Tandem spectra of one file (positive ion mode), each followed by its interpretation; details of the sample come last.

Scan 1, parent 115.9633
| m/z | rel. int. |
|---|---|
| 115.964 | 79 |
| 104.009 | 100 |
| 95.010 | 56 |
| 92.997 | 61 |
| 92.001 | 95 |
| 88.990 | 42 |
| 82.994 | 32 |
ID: Reads as inorganic or metal-containing ion. A better scan would help confirm this. Estimated probability 0.65. Eluted at 629 s.

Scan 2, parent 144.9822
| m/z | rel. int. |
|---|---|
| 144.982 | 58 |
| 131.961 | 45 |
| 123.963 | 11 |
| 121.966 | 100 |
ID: Reads as inorganic or metal-containing ion. Estimated probability 0.80. Eluted at 624 s.

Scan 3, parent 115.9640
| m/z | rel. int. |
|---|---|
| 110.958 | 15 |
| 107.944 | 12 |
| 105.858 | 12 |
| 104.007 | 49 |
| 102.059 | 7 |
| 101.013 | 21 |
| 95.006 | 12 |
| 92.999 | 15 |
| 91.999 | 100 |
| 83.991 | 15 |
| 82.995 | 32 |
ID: Reads as inorganic or metal-containing ion. A better scan would help confirm this. Estimated probability 0.74. Eluted at 631 s.

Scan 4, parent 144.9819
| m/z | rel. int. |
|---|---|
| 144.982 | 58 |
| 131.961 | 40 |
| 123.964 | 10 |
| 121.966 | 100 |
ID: Reads as inorganic or metal-containing ion. Estimated probability 0.80. Eluted at 629 s.

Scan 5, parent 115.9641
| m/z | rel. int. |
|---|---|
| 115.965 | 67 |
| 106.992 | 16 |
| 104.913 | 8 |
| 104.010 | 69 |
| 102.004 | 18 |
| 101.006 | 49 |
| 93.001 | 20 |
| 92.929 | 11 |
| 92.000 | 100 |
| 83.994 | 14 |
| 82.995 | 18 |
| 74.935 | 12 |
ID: Reads as inorganic or metal-containing ion. A better scan would help confirm this. Estimated probability 0.69. Eluted at 630 s.

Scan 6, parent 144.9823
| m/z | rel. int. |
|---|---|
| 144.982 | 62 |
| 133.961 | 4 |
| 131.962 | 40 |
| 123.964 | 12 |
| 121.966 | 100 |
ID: Reads as inorganic or metal-containing ion. Estimated probability 0.80. Eluted at 632 s.

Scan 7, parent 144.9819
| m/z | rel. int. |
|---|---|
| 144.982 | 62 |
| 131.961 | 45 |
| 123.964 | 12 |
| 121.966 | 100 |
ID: Reads as inorganic or metal-containing ion. Estimated probability 0.80. Eluted at 627 s.

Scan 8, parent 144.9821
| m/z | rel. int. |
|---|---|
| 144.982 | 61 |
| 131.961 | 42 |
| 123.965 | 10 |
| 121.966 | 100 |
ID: Reads as inorganic or metal-containing ion. Estimated probability 0.80. Eluted at 632 s.

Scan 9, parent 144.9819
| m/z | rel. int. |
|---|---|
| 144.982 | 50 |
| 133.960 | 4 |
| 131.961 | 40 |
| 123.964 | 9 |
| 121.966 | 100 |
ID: Reads as inorganic or metal-containing ion. Estimated probability 0.80. Eluted at 626 s.

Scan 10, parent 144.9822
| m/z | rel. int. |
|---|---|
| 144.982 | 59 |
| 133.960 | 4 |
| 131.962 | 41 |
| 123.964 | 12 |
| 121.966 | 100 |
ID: Reads as inorganic or metal-containing ion. Estimated probability 0.80. Eluted at 628 s.

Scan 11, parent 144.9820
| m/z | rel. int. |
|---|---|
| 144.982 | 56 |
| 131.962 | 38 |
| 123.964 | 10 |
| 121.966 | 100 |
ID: Reads as inorganic or metal-containing ion. Estimated probability 0.80. Eluted at 630 s.

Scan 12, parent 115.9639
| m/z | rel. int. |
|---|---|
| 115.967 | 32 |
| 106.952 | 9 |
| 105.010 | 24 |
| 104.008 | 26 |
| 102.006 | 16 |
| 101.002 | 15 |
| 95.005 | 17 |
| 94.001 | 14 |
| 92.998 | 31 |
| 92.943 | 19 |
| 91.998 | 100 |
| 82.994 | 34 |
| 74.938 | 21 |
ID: Reads as inorganic or metal-containing ion. A better scan would help confirm this. Estimated probability 0.56. Eluted at 626 s.

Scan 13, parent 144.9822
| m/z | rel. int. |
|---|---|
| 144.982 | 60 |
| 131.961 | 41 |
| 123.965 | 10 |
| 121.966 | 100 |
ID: Reads as inorganic or metal-containing ion. Estimated probability 0.80. Eluted at 628 s.

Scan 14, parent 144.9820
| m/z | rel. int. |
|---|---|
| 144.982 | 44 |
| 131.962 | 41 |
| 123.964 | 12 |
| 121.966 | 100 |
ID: Reads as inorganic or metal-containing ion. Estimated probability 0.80. Eluted at 625 s.

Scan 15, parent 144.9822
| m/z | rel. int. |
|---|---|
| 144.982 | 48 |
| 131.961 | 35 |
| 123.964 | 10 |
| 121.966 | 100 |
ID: Reads as inorganic or metal-containing ion. Estimated probability 0.80. Eluted at 631 s.

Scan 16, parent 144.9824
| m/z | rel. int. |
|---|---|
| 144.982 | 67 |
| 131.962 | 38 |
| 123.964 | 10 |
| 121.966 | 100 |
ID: Reads as inorganic or metal-containing ion. Estimated probability 0.80. Eluted at 626 s.

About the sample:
Sample origin: Citrus sinensis
Instrument: maXis 4G
Sample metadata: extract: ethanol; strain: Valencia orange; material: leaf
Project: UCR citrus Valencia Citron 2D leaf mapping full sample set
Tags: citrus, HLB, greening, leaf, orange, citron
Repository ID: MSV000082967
